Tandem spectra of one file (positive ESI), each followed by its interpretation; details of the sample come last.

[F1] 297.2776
247.2400; 1.00 (C18H31+ (CH6O2 lost)) | 265.2491; 0.59 | 149.1313; 0.50 (C11H17+ (C8H20O2 lost)) | 97.1002; 0.48 (C7H13+) | 163.1472; 0.44 (C12H19+ (C7H18O2 lost)) |
135.1154; 0.41 (C10H15+ (C9H22O2 lost)) | 83.0847; 0.37 (C6H11+) | 111.1157; 0.30 (C8H15+ (C11H22O2 lost)) | 121.0999; 0.29 (C9H13+ (C10H24O2 lost)) | 109.1002; 0.28 (C8H13+ (C11H24O2 lost)) |
69.0693; 0.27 (C5H9+) | 177.1618; 0.27 | 95.0845; 0.24 (C7H11+) | 191.1772; 0.19 | 265.1200; 0.18 |
111.0795; 0.17 (C7H11O+ (C12H26O lost)) | 292.0232; 0.16 | 205.1923; 0.14 | 139.1105; 0.14 (C9H15O+ (C10H22O lost)) | 171.1154; 0.13 |
279.1725; 0.12 | 203.9933; 0.12 | 152.8447; 0.12 | 85.1002; 0.12 (C6H13+) | 127.1186; 0.11 |
139.1457; 0.11 | 97.0640; 0.11 (C6H9O+) | 61.8925; 0.10
Call: Tentatively the lipid FA 18:1 methyl ester (C19H36O2, [M+H]+). Eluted at 636 s.

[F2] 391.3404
89.0589; 1.00 | 133.0850; 0.56 | 195.1215; 0.22 (C8H19O5+ (C14H28 lost)) | 71.0849; 0.20 (C5H11+) | 85.1004; 0.18 (C6H13+) |
151.0954; 0.11 (C6H15O4+) | 107.0694; 0.10 (C4H11O3+) | 57.0693; 0.09 (C4H9+) | 177.1109; 0.08 | 83.0847; 0.05 (C6H11+) |
391.3370; 0.04 (C22H47O5+ precursor) | 97.1003; 0.04 | 130.0853; 0.03 | 69.0692; 0.03 | 73.0642; 0.03 |
111.1157; 0.02 | 99.1161; 0.02 | 109.1006; 0.02 | 123.1159; 0.02 | 275.1982; 0.02 |
149.0213; 0.02 | 87.0431; 0.01 | 265.1555; 0.01 | 81.0691; 0.01 | 271.1648; 0.01 |
280.1424; 0.01 | 95.0844; 0.01 | 373.2486; 0.01
Call: Tentatively 2-[2-[2-(2-tetradecoxyethoxy)ethoxy]ethoxy]ethanol, CCCCCCCCCCCCCCOCCOCCOCCOCCO or a related isomer (C22H46O5, [M+H]+). Likely class: Organooxygen compounds. Eluted at 644 s.
Candidates for C22H46O5 [M+H]+, with the chance of each: 2-[2-[2-(2-tetradecoxyethoxy)ethoxy]ethoxy]ethanol, CCCCCCCCCCCCCCOCCOCCOCCOCCO, p=64%; other, p=36%

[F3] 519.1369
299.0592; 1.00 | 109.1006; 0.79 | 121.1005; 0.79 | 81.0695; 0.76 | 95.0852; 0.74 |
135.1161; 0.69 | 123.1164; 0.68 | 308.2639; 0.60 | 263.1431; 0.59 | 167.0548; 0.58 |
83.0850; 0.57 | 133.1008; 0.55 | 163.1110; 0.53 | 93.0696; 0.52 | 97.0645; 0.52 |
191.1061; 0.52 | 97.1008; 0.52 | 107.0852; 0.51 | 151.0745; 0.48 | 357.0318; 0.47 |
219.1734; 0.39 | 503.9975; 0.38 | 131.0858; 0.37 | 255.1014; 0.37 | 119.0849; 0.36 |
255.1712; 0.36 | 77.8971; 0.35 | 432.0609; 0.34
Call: Likely siloxane background ion. A better scan would help confirm this. Eluted at 639 s.

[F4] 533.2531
533.2520; 1.00 (C33H33N4O3+ precursor) | 515.2417; 0.64 (C33H31N4O2+ (H2O lost)) | 516.2447; 0.24 | 505.2585; 0.04 | 461.2297; 0.02 |
518.2277; 0.02 | 506.2611; 0.01 | 489.2648; 0.01 | 500.2175; 0.01 | 460.2209; 0.01
Call: Ion formula probably C33H33N4O3+. Eluted at 648 s.

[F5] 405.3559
71.0848; 1.00 (C5H11+) | 85.1004; 1.00 (C6H13+) | 57.0693; 0.44 (C4H9+) | 89.0589; 0.35 | 111.1159; 0.30 (C8H15+) |
97.1003; 0.21 (C7H13+) | 103.0746; 0.20 (C5H11O2+) | 69.0692; 0.17 (C5H9+) | 373.2477; 0.17 | 59.0486; 0.11 (C3H7O+) |
125.1316; 0.11 (C9H17+) | 83.0848; 0.11 (C6H11+) | 137.1316; 0.10 (C10H17+) | 99.1160; 0.09 (C7H15+) | 147.1006; 0.08 (C7H15O3+) |
109.1002; 0.08 (C8H13+) | 81.0693; 0.06 (C6H9+) | 113.1316; 0.06 (C8H17+) | 123.1156; 0.06 (C9H15+) | 95.0847; 0.06 (C7H11+) |
261.1270; 0.06 | 227.1419; 0.05 | 117.0539; 0.05 (C5H9O3+) | 173.0950; 0.05 | 221.0951; 0.05 |
387.2631; 0.05 | 135.1160; 0.04 (C10H15+) | 223.1503; 0.04
Call: Likely formula C23H48O5 ([M+H]+, ion C23H49O5+). Eluted at 640 s.

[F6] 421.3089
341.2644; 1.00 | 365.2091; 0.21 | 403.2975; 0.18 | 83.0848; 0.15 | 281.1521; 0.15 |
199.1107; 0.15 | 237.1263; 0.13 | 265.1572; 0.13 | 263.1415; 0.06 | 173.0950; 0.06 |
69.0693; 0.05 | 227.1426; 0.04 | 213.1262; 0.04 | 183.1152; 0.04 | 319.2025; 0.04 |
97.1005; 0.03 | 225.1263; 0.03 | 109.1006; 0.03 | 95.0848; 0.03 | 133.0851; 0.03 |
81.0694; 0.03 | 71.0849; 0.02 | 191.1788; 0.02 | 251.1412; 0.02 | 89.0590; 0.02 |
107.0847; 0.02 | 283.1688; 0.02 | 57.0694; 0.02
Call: The ion is C29H41O2+. A better scan would help confirm this. Eluted at 646 s.

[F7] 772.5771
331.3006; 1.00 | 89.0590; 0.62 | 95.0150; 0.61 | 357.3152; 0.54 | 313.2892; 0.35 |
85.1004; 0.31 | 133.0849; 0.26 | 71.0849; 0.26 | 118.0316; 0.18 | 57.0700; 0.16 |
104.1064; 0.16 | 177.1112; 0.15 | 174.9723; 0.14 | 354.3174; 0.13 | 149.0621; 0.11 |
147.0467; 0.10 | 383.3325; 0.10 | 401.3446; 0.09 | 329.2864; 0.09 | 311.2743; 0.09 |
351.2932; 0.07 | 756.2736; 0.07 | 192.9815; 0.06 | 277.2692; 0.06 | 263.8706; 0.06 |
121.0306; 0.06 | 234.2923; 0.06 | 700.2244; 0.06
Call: By mass alone: 133.0849 C6H13O3+, 104.1064 C5H14NO+, 89.0590 C4H9O2+, 85.1004 C6H13+, 71.0849 C5H11+, 57.0700 C4H9+. Possible markers: 133.0849 (polyethylene glycol unit), 104.1064 (choline), 89.0590 (polyethylene glycol unit). No formula scored well. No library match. Eluted at 656 s.

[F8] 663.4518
495.2628; 1.00 (C30H40O4P+ (C12H24 lost)) | 551.3260; 0.40 (C34H48O4P+ (C8H16 lost)) | 439.2013; 0.16 (C26H32O4P+) | 607.3789; 0.05 | 597.9324; 0.03 |
440.4291; 0.02 | 116.1516; 0.02 | 251.8204; 0.02 | 199.1669; 0.02 | 221.0565; 0.02 |
621.9619; 0.02 | 156.1448; 0.02 | 152.9919; 0.02 | 589.2382; 0.02 | 98.9896; 0.02 |
197.8238; 0.02 | 545.2804; 0.02
Call: Likely Tris(2,4-di-tert-butylphenyl)phosphate, CC(C)(C)c1ccc(OP(=O)(Oc2ccc(C(C)(C)C)cc2C(C)(C)C)Oc2ccc(C(C)(C)C)cc2C(C)(C)C)c(C(C)(C)C)c1 (C42H63O4P, [M+H]+). Likely class: Organic phosphoric acids and derivatives. Eluted at 665 s.
Candidates for C42H63O4P [M+H]+, with the chance of each: Tris(2,4-di-tert-butylphenyl)phosphate, CC(C)(C)c1ccc(OP(=O)(Oc2ccc(C(C)(C)C)cc2C(C)(C)C)Oc2ccc(C(C)(C)C)cc2C(C)(C)C)c(C(C)(C)C)c1, p=79%; tris(3,5-ditert-butylphenyl) phosphate, CC(C)(C)c1cc(OP(=O)(Oc2cc(C(C)(C)C)cc(C(C)(C)C)c2)Oc2cc(C(C)(C)C)cc(C(C)(C)C)c2)cc(C(C)(C)C)c1, p=4%; other, p=17%

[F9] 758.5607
283.2617; 1.00 (C18H35O2+) | 89.0590; 0.13 (C4H9O2+) | 133.0852; 0.11 (C6H13O3+) | 184.0721; 0.07 | 95.0844; 0.03 |
71.0852; 0.03 | 85.1007; 0.03 | 87.0430; 0.03 | 594.9733; 0.03 | 183.1540; 0.02 |
630.1926; 0.02 | 81.9960; 0.02 | 317.0081; 0.02 | 59.0488; 0.02 | 112.9239; 0.02 |
177.8386; 0.02 | 191.1217; 0.01 | 93.9048; 0.01 | 58.9066; 0.01 | 78.9514; 0.01
Call: Tentatively CCCCCCCCCCCCCCCC(=O)OCCOCCOCCOCCOCCOCCOCCOCCOCCOCCOCCO or a related isomer (C38H76O13, [M+NH4]+). Eluted at 647 s.
Candidates for C38H76O13 [M+NH4]+, with the chance of each: CCCCCCCCCCCCCCCC(=O)OCCOCCOCCOCCOCCOCCOCCOCCOCCOCCOCCO, p=66%; other, p=34%

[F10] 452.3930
133.0849; 1.00 | 89.0589; 0.93 | 239.1474; 0.42 (C10H23O6+) | 71.0847; 0.20 (C5H11+) | 177.1109; 0.20 |
85.1003; 0.16 (C6H13+) | 151.0956; 0.13 (C6H15O4+) | 195.1215; 0.09 (C8H19O5+) | 107.0693; 0.06 (C4H11O3+) | 83.0847; 0.06 (C6H11+) |
57.0696; 0.05 (C4H9+) | 130.0855; 0.05 | 111.1158; 0.05 (C8H15+) | 97.1004; 0.04 (C7H13+) | 268.8412; 0.03 |
420.2933; 0.03 | 197.2243; 0.03 | 237.1300; 0.03 | 382.9172; 0.03 | 189.0468; 0.03 |
223.2334; 0.03 | 338.1898; 0.03 | 67.0934; 0.03 | 68.0633; 0.03 | 99.1160; 0.03 |
92.8880; 0.03 | 152.8433; 0.03 | 208.1237; 0.03
Call: Likely CCCCCCCCCCCCCCOCCOCCOCCOCCOCCO or a close isomer (C24H50O6, [M+NH4]+). Likely class: Organooxygen compounds. Eluted at 643 s.
Candidates for C24H50O6 [M+NH4]+, with the chance of each: CCCCCCCCCCCCCCOCCOCCOCCOCCOCCO, p=72%; other, p=28%

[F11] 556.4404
89.0590; 1.00 (C4H9O2+) | 133.0851; 0.90 (C6H13O3+) | 177.1112; 0.24 (C8H17O4+) | 85.1005; 0.18 (C6H13+) | 71.0849; 0.15 (C5H11+) |
57.0694; 0.09 (C4H9+) | 117.0902; 0.06 (C6H13O2+) | 87.0433; 0.05 (C4H7O2+) | 257.2468; 0.05 | 107.0695; 0.04 (C4H11O3+) |
73.0642; 0.04 (C4H9O+) | 130.0858; 0.04 | 111.1162; 0.04 | 97.1004; 0.04 | 99.1160; 0.04 |
169.1943; 0.03 | 371.2237; 0.03 | 131.0691; 0.03 | 113.1314; 0.02 | 283.1761; 0.02 |
221.1376; 0.02 | 83.0849; 0.02 | 327.1992; 0.02 | 239.1485; 0.02 | 90.0542; 0.02 |
135.1006; 0.02 | 151.0959; 0.01 | 149.1163; 0.01
Call: Tentatively Octaethylene glycol monododecyl ether, CCCCCCCCCCCCOCCOCCOCCOCCOCCOCCOCCOCCO or a related isomer (C28H58O9, [M+NH4]+). Likely class: Organooxygen compounds. Eluted at 667 s.
Candidates for C28H58O9 [M+NH4]+, with the chance of each: Octaethylene glycol monododecyl ether, CCCCCCCCCCCCOCCOCCOCCOCCOCCOCCOCCOCCO, p=57%; other, p=43%

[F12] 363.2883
331.2613; 1.00 (C22H35O2+ (CH4O lost)) | 303.2666; 0.24 (C21H35O+ (C2H4O2 lost)) | 89.0593; 0.06 | 149.0952; 0.03 | 175.1476; 0.03 |
133.0852; 0.03 | 123.1161; 0.03 | 109.1004; 0.02 | 133.1004; 0.02 | 191.1417; 0.02 |
135.1162; 0.02 | 147.1158; 0.02 | 313.2526; 0.02 | 275.1983; 0.02 | 95.0848; 0.02 |
345.3152; 0.02 | 163.1464; 0.02 | 275.2732; 0.02 | 348.0543; 0.02 | 119.0848; 0.02 |
135.0796; 0.02 | 177.1624; 0.02 | 161.1316; 0.02 | 71.0851; 0.02 | 107.0845; 0.01 |
163.1113; 0.01 | 109.0643; 0.01 | 85.1005; 0.01
Call: Likely formula C23H38O3 ([M+H]+, ion C23H39O3+). Eluted at 647 s.

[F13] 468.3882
89.0589; 1.00 | 133.0850; 0.87 | 177.1109; 0.23 | 283.1734; 0.17 (C12H27O7+ (C12H27N lost)) | 85.1004; 0.15 (C6H13+) |
71.0849; 0.15 (C5H11+) | 57.0693; 0.08 (C4H9+) | 239.1475; 0.05 (C10H23O6+) | 195.1213; 0.05 (C8H19O5+) | 117.0901; 0.04 (C6H13O2+) |
107.0693; 0.04 (C4H11O3+) | 97.1005; 0.04 | 257.2451; 0.04 | 130.0856; 0.04 | 111.1157; 0.03 |
73.0642; 0.03 | 87.0431; 0.03 | 99.1163; 0.03 | 151.0958; 0.03 | 169.1941; 0.03 |
451.3623; 0.02 | 131.0694; 0.02 | 221.1371; 0.02 | 83.0848; 0.02 | 113.1317; 0.02 |
213.2205; 0.02 | 301.2751; 0.01 | 127.1478; 0.01
Call: Likely formula C24H50O7 ([M+NH4]+, ion C24H54NO7+). Likely class: Organooxygen compounds. Eluted at 664 s.
Candidates for C24H50O7 [M+NH4]+, with the chance of each: Hexaethylene glycol monododecyl ether, CCCCCCCCCCCCOCCOCCOCCOCCOCCOCCO, p=38%; CCCCCCCCCCC(C)OCCOCCOCCOCCOCCOCCO (in silico), p=5%; other, p=57%

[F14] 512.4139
89.0590; 1.00 (C4H9O2+) | 133.0851; 0.91 (C6H13O3+) | 177.1112; 0.23 (C8H17O4+) | 71.0849; 0.16 (C5H11+) | 85.1005; 0.16 (C6H13+) |
327.1996; 0.08 (C14H31O8+ (C12H27N lost)) | 57.0700; 0.06 (C4H9+) | 117.0902; 0.05 (C6H13O2+) | 107.0696; 0.04 (C4H11O3+) | 283.1743; 0.04 |
130.0854; 0.04 | 99.1161; 0.04 | 73.0641; 0.04 | 97.1004; 0.04 | 239.1474; 0.03 |
257.2464; 0.03 | 87.0435; 0.03 | 111.1162; 0.03 | 169.1939; 0.03 | 113.1315; 0.03 |
151.0951; 0.02 | 221.1379; 0.02 | 213.2213; 0.02 | 301.2727; 0.02 | 135.1011; 0.01 |
127.1476; 0.01 | 83.0851; 0.01 | 195.1217; 0.01
Call: Tentatively Dodecylheptaglycol, CCCCCCCCCCCCOCCOCCOCCOCCOCCOCCOCCO or a related isomer (C26H54O8, [M+NH4]+). Likely class: Organooxygen compounds. Eluted at 666 s.
Candidates for C26H54O8 [M+NH4]+, with the chance of each: Dodecylheptaglycol, CCCCCCCCCCCCOCCOCCOCCOCCOCCOCCOCCO, p=70%; other, p=30%

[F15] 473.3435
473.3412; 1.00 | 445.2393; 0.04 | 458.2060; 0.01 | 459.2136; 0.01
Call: Ion formula probably C24H50NaO7+. This ion alone may not settle the call. Eluted at 664 s.

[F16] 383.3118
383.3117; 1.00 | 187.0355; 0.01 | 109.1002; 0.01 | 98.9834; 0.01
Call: The ion is C21H44NaO4+. This ion alone may not settle the call. Eluted at 642 s.

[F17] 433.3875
71.0849; 1.00 (C5H11+) | 85.1005; 0.90 (C6H13+) | 57.0694; 0.45 (C4H9+) | 111.1161; 0.21 (C8H15+) | 117.0902; 0.16 (C6H13O2+) |
59.0486; 0.15 (C3H7O+) | 401.2809; 0.14 | 97.1005; 0.13 (C7H13+) | 69.0693; 0.13 (C5H9+) | 125.1316; 0.09 (C9H17+) |
99.1160; 0.09 (C7H15+) | 289.1579; 0.08 | 83.0847; 0.07 (C6H11+) | 228.9993; 0.07 | 113.1314; 0.06 (C8H17+) |
127.1476; 0.05 (C9H19+) | 95.0845; 0.05 (C7H11+) | 109.1002; 0.05 (C8H13+) | 418.2843; 0.05 | 303.1718; 0.04 |
89.0589; 0.04 | 135.1153; 0.04 | 123.1158; 0.04 | 283.0822; 0.03 | 133.1001; 0.03 |
265.1571; 0.03 | 277.1552; 0.03 | 284.1499; 0.03
Call: Likely formula C25H52O5 ([M+H]+, ion C25H53O5+). Likely class: Organooxygen compounds. Eluted at 668 s.
Candidates for C25H52O5 [M+H]+, with the chance of each: CCCCCCCCCCCCCOCC(C)OCC(C)OCC(C)OCC(C)O (in silico), p=16%; other, p=84%

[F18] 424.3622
89.0590; 1.00 | 133.0851; 0.83 | 239.1477; 0.28 (C10H23O6+ (C12H27N lost)) | 177.1113; 0.17 | 71.0850; 0.16 (C5H11+) |
85.1005; 0.15 (C6H13+) | 151.0957; 0.09 (C6H15O4+) | 57.0695; 0.07 (C4H9+) | 406.3171; 0.06 | 195.1203; 0.06 |
407.3349; 0.05 (C22H47O6+ (NH3 lost)) | 284.1719; 0.05 | 107.0701; 0.05 (C4H11O3+) | 130.0857; 0.04 | 97.1007; 0.04 (C7H13+) |
99.1162; 0.04 | 117.0902; 0.03 | 257.2466; 0.03 | 185.1524; 0.03 | 286.1860; 0.03 |
83.0848; 0.03 | 73.0644; 0.02 | 243.9669; 0.02 | 213.2203; 0.02 | 169.1945; 0.02 |
113.1314; 0.02 | 185.0265; 0.02 | 258.0283; 0.02
Call: Likely Laureth-5, CCCCCCCCCCCCOCCOCCOCCOCCOCCO or a close isomer (C22H46O6, [M+NH4]+). Likely class: Organooxygen compounds. Eluted at 661 s.
Candidates for C22H46O6 [M+NH4]+, with the chance of each: Laureth-5, CCCCCCCCCCCCOCCOCCOCCOCCOCCO, p=80%; other, p=20%

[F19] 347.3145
89.0589; 1.00 | 151.0952; 0.45 (C6H15O4+ (C14H28 lost)) | 107.0845; 0.39 (C8H11+) | 71.0848; 0.35 (C5H11+) | 85.1003; 0.34 (C6H13+) |
315.2288; 0.33 | 303.9902; 0.33 | 123.1155; 0.31 (C9H15+) | 121.0998; 0.30 (C9H13+) | 329.2457; 0.30 |
331.9861; 0.28 | 95.0846; 0.28 (C7H11+) | 279.9913; 0.28 | 335.9951; 0.27 | 185.1313; 0.24 |
133.0847; 0.24 | 203.9982; 0.23 | 149.1316; 0.23 (C11H17+ (C9H26O4 lost)) | 329.2812; 0.22 | 159.1155; 0.21 |
177.1268; 0.21 | 109.0998; 0.20 (C8H13+) | 151.1104; 0.20 (C10H15O+ (C10H28O3 lost)) | 163.1112; 0.20 | 329.1704; 0.19 |
179.9976; 0.18 | 147.1155; 0.15 (C11H15+) | 223.1120; 0.15
Call: Ion formula probably C20H43O4+. Eluted at 645 s.
Candidates for C20H42O4 [M+H]+, with the chance of each: 2-[2-(2-tetradecoxyethoxy)ethoxy]ethanol, CCCCCCCCCCCCCCOCCOCCOCCO, p=38%; 2-[2-(2-tetradecan-2-yloxyethoxy)ethoxy]ethanol, CCCCCCCCCCCCC(C)OCCOCCOCCO, p=7%; 2-[2-(2-tetradecan-5-yloxyethoxy)ethoxy]ethanol, CCCCCCCCCC(CCCC)OCCOCCOCCO, p=3%; 2-[2-(2-tetradecan-7-yloxyethoxy)ethoxy]ethanol, CCCCCCCC(CCCCCC)OCCOCCOCCO, p=3%; icosane-1,2,3,4-tetrol, CCCCCCCCCCCCCCCCC(O)C(O)C(O)CO, p=3%; other, p=46%

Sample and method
Source given for the study: environmental samples
Instrument: LTQ Orbitrap Elite
Material: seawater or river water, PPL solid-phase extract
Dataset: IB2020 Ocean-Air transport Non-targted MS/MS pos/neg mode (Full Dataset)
